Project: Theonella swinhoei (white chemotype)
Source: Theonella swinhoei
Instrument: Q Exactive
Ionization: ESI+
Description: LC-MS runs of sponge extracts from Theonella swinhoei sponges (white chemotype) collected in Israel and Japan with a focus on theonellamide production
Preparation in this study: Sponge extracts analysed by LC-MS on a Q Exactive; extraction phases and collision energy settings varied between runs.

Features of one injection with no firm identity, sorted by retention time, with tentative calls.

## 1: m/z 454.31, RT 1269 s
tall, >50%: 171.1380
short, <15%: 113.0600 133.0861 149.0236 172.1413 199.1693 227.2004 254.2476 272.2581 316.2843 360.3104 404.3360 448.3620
By mass alone: 113.0600 C6H9O2+.

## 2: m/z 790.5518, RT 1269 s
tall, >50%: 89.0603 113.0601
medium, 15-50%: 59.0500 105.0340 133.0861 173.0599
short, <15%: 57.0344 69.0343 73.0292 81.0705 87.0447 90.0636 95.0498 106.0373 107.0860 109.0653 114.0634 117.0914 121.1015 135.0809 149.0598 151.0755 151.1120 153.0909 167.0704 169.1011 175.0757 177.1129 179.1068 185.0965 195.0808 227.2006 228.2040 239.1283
By mass alone: 117.0914 C6H13O2+, 113.0601 C6H9O2+, 89.0603 C4H9O2+, 87.0447 C4H7O2+, 73.0292 C3H5O2+, 69.0343 C4H5O+, 59.0500 C3H7O+.

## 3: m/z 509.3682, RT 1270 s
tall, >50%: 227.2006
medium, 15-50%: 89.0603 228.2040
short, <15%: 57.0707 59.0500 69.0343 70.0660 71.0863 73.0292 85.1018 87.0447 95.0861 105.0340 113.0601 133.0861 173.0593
By mass alone: 113.0601 C6H9O2+, 89.0603 C4H9O2+, 59.0500 C3H7O+.

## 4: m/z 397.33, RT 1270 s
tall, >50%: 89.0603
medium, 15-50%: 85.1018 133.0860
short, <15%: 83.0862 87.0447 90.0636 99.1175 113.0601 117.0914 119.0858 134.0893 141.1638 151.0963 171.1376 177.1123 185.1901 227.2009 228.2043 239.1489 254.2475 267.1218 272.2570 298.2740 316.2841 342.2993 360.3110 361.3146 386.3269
By mass alone: 113.0601 C6H9O2+, 89.0603 C4H9O2+, 87.0447 C4H7O2+, 85.1018 C6H13+.

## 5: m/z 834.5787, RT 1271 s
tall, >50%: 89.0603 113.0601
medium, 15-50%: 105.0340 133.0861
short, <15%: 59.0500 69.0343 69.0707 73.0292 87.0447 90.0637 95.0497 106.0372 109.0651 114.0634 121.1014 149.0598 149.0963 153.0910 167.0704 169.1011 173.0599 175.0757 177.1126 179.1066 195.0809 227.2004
By mass alone: 113.0601 C6H9O2+, 89.0603 C4H9O2+, 87.0447 C4H7O2+, 73.0292 C3H5O2+, 69.0343 C4H5O+.

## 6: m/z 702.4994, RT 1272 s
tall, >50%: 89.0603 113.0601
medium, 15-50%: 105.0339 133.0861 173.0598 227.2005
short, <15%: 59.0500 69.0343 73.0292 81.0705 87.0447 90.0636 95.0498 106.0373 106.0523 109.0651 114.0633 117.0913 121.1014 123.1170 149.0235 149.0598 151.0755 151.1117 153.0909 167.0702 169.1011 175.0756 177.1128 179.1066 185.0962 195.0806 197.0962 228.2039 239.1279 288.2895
By mass alone: 113.0601 C6H9O2+, 89.0603 C4H9O2+, 87.0447 C4H7O2+, 73.0292 C3H5O2+, 69.0343 C4H5O+, 59.0500 C3H7O+.

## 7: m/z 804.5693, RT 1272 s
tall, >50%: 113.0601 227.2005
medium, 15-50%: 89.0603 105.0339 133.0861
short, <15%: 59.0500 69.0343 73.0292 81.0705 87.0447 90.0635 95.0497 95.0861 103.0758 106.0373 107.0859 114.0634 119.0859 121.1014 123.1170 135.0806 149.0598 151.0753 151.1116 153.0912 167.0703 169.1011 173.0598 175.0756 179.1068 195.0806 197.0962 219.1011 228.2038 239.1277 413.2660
By mass alone: 113.0601 C6H9O2+, 103.0758 C5H11O2+, 89.0603 C4H9O2+, 87.0447 C4H7O2+, 73.0292 C3H5O2+, 69.0343 C4H5O+, 59.0500 C3H7O+.

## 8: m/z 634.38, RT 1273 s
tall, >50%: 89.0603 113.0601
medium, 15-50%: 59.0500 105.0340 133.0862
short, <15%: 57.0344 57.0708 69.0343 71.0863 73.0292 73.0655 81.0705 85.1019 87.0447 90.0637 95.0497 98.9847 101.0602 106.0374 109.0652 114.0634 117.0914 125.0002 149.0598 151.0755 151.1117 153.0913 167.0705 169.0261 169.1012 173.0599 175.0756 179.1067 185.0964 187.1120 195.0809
By mass alone: 113.0601 C6H9O2+, 89.0603 C4H9O2+, 87.0447 C4H7O2+, 73.0292 C3H5O2+, 69.0343 C4H5O+, 59.0500 C3H7O+.

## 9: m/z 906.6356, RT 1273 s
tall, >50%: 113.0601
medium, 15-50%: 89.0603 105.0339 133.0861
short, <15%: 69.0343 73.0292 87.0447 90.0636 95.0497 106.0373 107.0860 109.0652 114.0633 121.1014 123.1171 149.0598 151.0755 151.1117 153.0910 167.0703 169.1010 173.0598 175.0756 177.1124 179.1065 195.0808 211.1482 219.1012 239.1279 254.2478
By mass alone: 113.0601 C6H9O2+, 89.0603 C4H9O2+, 87.0447 C4H7O2+, 73.0292 C3H5O2+, 69.0343 C4H5O+.

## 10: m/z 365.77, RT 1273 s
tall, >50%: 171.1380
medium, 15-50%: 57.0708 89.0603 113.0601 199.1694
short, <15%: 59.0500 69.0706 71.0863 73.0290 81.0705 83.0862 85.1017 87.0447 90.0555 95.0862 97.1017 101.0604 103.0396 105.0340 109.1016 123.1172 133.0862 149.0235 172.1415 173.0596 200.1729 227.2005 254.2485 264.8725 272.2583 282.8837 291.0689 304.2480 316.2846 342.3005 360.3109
By mass alone: 113.0601 C6H9O2+, 89.0603 C4H9O2+, 87.0447 C4H7O2+, 71.0863 C5H11+, 59.0500 C3H7O+, 57.0708 C4H9+.

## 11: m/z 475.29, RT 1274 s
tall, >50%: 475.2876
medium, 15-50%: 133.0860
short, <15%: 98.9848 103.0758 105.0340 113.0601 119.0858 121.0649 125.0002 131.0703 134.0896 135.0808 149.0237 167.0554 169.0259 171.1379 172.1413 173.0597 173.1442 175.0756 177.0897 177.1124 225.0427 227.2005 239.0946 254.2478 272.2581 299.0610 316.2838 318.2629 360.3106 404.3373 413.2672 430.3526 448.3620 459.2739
By mass alone: 135.0808 C9H11O+, 119.0858 C9H11+, 113.0601 C6H9O2+, 103.0758 C5H11O2+.

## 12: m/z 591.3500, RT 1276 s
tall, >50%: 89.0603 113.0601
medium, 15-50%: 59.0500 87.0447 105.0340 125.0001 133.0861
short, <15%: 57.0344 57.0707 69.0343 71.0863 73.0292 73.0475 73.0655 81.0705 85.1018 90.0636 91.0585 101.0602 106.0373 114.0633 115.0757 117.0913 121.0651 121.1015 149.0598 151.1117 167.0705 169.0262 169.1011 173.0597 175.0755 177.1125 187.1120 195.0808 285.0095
By mass alone: 117.0913 C6H13O2+, 113.0601 C6H9O2+, 89.0603 C4H9O2+, 87.0447 C4H7O2+, 73.0292 C3H5O2+, 71.0863 C5H11+, 69.0343 C4H5O+, 59.0500 C3H7O+.

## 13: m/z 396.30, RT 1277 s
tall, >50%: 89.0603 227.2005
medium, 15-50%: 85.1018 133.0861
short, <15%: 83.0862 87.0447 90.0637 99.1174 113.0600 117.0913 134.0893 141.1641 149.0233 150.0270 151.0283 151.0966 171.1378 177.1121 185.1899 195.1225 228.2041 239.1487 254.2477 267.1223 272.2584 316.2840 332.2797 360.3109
By mass alone: 113.0600 C6H9O2+, 89.0603 C4H9O2+, 87.0447 C4H7O2+, 85.1018 C6H13+.

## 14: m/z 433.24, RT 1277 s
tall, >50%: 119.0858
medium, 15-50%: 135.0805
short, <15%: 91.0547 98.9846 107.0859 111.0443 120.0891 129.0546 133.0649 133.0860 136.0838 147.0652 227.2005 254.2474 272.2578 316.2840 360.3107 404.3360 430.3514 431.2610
By mass alone: 119.0858 C9H11+, 107.0859 C8H11+.

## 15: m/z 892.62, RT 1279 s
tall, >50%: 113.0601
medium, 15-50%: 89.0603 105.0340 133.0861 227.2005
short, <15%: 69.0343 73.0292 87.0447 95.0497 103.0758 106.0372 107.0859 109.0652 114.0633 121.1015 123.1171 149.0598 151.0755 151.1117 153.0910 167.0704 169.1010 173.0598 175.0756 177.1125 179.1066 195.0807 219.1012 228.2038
By mass alone: 113.0601 C6H9O2+, 103.0758 C5H11O2+, 89.0603 C4H9O2+, 87.0447 C4H7O2+, 73.0292 C3H5O2+, 69.0343 C4H5O+.

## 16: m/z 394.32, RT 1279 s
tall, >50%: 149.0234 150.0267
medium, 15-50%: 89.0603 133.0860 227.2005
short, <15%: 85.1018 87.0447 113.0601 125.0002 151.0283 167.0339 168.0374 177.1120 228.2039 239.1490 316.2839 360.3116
By mass alone: 89.0603 C4H9O2+, 85.1018 C6H13+.
